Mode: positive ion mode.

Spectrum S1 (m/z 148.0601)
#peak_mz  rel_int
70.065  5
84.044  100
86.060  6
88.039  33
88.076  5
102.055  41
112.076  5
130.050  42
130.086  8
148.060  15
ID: Mass differences fit H2O to 130.050, CH2O2 to 102.055, C2H4O2 to 88.039, CH2O2 + H2O to 84.044. Tentatively glutamic acid, NC(CCC(=O)O)C(=O)O or a related isomer (C5H9NO4, [M+H]+). Likely class: Carboxylic acids and derivatives. (p = 0.64). Observed at 0.6 min.
Ranked candidates for C5H9NO4 [M+H]+: glutamic acid, NC(CCC(=O)O)C(=O)O, p=0.33 | N-acetylserine, CC(=O)NC(CO)C(=O)O, p=0.04 | other, p=0.63

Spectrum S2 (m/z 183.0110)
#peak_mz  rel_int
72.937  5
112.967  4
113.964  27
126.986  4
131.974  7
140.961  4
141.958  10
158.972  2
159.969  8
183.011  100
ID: Likely inorganic or metal-containing ion. (p = 0.80). Observed at 0.6 min.

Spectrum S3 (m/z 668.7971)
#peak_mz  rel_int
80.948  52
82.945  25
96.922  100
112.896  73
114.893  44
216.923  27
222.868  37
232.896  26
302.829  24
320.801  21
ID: Likely inorganic or metal-containing ion. (p = 0.65). Observed at 0.6 min.

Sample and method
Organism: Equus asinus
Acquired on: Q Exactive
Preparation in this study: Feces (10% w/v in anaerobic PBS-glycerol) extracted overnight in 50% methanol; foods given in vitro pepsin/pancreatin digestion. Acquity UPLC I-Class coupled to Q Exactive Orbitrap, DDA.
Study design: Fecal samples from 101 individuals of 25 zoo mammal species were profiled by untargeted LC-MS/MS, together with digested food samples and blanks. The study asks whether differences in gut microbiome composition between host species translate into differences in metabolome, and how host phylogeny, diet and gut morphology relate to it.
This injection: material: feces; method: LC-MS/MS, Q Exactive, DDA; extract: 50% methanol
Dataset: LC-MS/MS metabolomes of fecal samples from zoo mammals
Keywords: Feces
